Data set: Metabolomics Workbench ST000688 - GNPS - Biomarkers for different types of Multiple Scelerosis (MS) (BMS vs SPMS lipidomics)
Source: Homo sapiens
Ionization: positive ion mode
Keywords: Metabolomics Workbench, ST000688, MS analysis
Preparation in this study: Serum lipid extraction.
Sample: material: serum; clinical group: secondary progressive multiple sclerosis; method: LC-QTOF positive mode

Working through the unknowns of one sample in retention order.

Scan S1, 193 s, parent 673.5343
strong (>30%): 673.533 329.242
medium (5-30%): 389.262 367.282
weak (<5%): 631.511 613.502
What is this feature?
Ranked ion formulas (unconfirmed): C37H73N2O8+ (100% of fragment height).

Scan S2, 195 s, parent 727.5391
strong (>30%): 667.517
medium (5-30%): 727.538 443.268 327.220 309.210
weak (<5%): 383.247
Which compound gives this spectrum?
Losses from the precursor: C2H4O2 to 667.517. Ranked ion formulas (unconfirmed): C40H76N2O7P+ (100% of fragment height).

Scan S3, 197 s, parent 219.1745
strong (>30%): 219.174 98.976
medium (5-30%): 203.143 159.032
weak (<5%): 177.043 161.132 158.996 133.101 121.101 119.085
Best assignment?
The ion is C15H23O+.

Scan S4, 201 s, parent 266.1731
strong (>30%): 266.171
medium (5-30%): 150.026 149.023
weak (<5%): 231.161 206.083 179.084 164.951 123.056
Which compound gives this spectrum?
The ion is C13H25NNaO3+. Another ion of the same compound would help confirm this.

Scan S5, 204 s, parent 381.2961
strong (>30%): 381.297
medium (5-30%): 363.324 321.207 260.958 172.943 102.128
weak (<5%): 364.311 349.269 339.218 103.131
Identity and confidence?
Losses from the precursor: CH4O to 349.269. Fragments with one fitting formula: 102.128 C6H16N+.

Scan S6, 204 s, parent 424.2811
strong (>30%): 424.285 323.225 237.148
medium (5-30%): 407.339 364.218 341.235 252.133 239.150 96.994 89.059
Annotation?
Fragments with one fitting formula: 89.059 C4H9O2+. Ranked ion formulas (unconfirmed): C22H38N3O5+ (63% of fragment height).

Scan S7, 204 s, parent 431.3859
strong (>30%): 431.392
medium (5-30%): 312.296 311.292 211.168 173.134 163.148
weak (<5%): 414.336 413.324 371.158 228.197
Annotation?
Fragments with one fitting formula: 163.148 C12H19+.

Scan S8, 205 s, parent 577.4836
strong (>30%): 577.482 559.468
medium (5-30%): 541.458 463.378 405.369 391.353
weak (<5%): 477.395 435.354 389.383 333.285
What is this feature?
Best ion formula, uncertain: C36H65O5+.
Assigned peaks: 463.378 C29H51O4+; 477.395 C30H53O4+; 541.458 C36H61O3+; 559.468 C36H63O4+; 577.482 C36H65O5+ precursor

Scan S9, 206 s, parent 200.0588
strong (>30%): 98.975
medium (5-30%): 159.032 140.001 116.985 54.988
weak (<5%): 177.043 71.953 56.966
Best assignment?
Likely calcium adduct ion: CaC7H14NO3+.

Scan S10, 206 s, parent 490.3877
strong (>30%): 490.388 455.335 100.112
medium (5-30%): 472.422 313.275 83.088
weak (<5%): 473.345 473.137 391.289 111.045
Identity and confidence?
Best ion formula, uncertain: C30H52NO4+. A better scan would help confirm this.
Assigned peaks: 100.112 C6H14N+; 313.275 C19H37O3+; 490.388 C30H52NO4+ precursor

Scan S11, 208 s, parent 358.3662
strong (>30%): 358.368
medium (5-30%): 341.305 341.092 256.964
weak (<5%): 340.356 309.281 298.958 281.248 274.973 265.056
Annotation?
Best ion formula, uncertain: C22H48NO2+.

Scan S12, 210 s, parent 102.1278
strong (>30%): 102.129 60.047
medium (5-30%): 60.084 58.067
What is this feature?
Best ion formula, uncertain: C6H16N+.

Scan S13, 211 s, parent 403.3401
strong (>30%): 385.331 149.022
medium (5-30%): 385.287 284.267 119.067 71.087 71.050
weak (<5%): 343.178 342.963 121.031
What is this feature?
Likely formula C23H46O5 ([M+H]+, ion C23H47O5+). A better scan would help confirm this.
Assigned peaks: 385.331 C23H45O4+
Possible structures for C23H46O5 [M+H]+ (probability): [3-hydroxy-2,2-bis(hydroxymethyl)propyl] octadecanoate, CCCCCCCCCCCCCCCCCC(=O)OCC(CO)(CO)CO: 13%; CC(CCC(C(=O)OCC(CO)(CO)CO)C(C)CC(C)(C)C)CC(C)(C)C: 3%; other: 84%

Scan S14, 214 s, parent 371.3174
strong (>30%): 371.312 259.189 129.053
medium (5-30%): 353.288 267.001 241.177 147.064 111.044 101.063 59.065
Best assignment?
The ion is C22H43O4+. A better scan would help confirm this.
Assigned peaks: 111.044 C6H7O2+; 129.053 C6H9O3+; 147.064 C6H11O4+; 259.189 C14H27O4+; 371.312 C22H43O4+ precursor

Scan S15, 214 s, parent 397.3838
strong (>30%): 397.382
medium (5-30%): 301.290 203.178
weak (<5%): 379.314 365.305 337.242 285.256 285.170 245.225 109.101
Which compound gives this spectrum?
The ion is C29H49+.

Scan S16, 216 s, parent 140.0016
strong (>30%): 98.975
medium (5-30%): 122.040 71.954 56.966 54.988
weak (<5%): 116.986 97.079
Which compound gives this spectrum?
Reads as inorganic or metal-containing ion.

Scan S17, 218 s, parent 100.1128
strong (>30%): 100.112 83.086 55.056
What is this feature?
The ion is C6H14N+.

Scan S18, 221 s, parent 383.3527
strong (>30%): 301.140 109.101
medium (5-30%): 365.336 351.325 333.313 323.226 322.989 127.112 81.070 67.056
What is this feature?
Fragments with one fitting formula: 109.101 C8H13+, 81.070 C6H9+.

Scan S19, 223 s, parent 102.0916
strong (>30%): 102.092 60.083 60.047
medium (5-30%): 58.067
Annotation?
Best ion formula, uncertain: C5H12NO+.

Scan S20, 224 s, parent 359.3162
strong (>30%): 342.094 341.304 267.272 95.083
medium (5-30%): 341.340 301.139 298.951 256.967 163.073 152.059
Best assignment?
The ion is C21H43O4+. A better scan would help confirm this.

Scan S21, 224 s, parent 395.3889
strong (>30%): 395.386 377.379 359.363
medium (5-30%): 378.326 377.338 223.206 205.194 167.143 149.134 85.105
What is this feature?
Best ion formula, uncertain: C26H51O2+.

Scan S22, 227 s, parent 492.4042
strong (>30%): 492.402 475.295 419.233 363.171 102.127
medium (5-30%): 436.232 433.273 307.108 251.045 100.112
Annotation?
Best ion formula, uncertain: C30H54NO4+. This spectrum alone may not be enough to confirm it.

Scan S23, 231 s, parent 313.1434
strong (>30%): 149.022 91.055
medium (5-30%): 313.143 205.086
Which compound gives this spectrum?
[M+H]+ of C19H20O4; probably Benzyl butyl phthalate, CCCCOC(=O)c1ccccc1C(=O)OCc1ccccc1 or a near isomer. Class: Benzene and substituted derivatives.
Assigned peaks: 91.055 C7H7+; 149.022 C8H5O3+; 205.086 C12H13O3+; 313.143 C19H21O4+ precursor
Possible structures for C19H20O4 [M+H]+ (probability): Benzyl butyl phthalate, CCCCOC(=O)c1ccccc1C(=O)OCc1ccccc1: 45%; other: 55%

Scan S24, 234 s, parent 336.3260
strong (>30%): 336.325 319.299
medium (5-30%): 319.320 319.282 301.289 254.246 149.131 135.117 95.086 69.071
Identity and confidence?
Tentatively the lipid FA 22:2 amide (C22H41NO, [M+H]+).
Assigned peaks: 69.071 C5H9+; 95.086 C7H11+; 135.117 C10H15+; 254.246 C16H32NO+; 301.289 C22H37+; 319.299 C22H39O+; 336.325 C22H42NO+ precursor

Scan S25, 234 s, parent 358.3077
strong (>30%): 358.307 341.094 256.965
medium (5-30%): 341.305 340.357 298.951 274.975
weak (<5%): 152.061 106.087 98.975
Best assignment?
The ion is C22H41NNaO+. Another ion of the same compound would help confirm this.

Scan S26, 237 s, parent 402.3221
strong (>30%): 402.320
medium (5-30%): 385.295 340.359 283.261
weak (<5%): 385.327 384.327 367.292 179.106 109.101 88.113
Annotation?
Best ion formula, uncertain: C22H44NO5+.
Assigned peaks: 109.101 C8H13+; 179.106 C11H15O2+; 283.261 C18H35O2+; 385.295 C22H41O5+; 402.320 C22H44NO5+ precursor

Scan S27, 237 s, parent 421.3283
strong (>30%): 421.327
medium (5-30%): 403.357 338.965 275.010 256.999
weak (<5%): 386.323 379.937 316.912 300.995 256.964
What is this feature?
Best ion formula, uncertain: C24H46NaO4+. Another ion of the same compound would help confirm this.

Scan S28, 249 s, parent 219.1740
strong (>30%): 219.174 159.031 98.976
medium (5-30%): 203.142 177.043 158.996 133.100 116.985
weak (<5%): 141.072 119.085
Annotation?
The ion is C15H23O+. A better scan would help confirm this. Much of the strong signal is not assigned to this ion.

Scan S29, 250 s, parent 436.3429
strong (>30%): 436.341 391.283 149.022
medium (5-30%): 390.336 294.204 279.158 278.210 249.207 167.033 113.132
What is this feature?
Best ion formula, uncertain: C26H46NO4+. Class: Benzene and substituted derivatives.
Assigned peaks: 113.132 C8H17+; 149.022 C8H5O3+; 167.033 C8H7O4+; 249.207 C13H29O4+; 278.210 C17H28NO2+; 279.158 C16H23O4+; 294.204 C17H28NO3+; 390.336 C25H44NO2+; 391.283 C24H39O4+; 436.341 C26H46NO4+ precursor

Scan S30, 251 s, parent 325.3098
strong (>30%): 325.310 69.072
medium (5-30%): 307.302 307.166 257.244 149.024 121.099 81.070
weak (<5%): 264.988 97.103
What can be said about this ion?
The ion is C21H41O2+. A better scan would help confirm this.
